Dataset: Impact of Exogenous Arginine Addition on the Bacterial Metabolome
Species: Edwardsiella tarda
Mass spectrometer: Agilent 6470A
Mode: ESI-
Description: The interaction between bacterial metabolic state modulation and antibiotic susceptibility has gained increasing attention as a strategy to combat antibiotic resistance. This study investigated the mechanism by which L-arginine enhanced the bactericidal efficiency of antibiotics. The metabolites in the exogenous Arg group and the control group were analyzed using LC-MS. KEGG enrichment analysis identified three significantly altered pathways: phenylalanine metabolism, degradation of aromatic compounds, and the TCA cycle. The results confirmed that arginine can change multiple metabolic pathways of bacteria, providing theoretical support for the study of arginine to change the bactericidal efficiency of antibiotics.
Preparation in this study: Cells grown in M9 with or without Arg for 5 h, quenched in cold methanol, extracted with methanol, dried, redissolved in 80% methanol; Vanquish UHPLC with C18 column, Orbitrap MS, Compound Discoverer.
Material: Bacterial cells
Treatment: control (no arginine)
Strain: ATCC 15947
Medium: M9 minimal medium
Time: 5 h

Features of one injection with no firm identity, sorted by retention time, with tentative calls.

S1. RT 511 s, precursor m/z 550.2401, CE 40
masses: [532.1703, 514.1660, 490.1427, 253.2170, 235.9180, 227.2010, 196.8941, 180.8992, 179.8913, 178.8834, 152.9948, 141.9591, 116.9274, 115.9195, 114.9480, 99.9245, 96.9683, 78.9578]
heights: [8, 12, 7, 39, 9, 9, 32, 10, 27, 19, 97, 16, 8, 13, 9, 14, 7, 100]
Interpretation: Probably LPE 15:1, C20H40NO7P, as [M+CF3COO]-. Another ion of the same compound would help confirm this. The spectrum may be mixed.

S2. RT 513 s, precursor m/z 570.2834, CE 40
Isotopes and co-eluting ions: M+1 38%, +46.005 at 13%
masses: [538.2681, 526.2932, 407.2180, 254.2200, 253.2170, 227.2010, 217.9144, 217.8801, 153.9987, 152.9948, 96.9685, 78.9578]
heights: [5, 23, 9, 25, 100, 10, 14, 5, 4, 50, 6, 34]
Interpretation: Mass differences fit CO2 to 526.2932. Ion formula probably C28H45NO9P-.

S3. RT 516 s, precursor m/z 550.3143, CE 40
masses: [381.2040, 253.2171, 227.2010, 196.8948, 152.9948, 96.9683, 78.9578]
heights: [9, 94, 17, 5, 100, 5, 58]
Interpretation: A weak lead: LPS 20:1, C26H50NO9P, [M-H]-. The spectrum may be mixed.
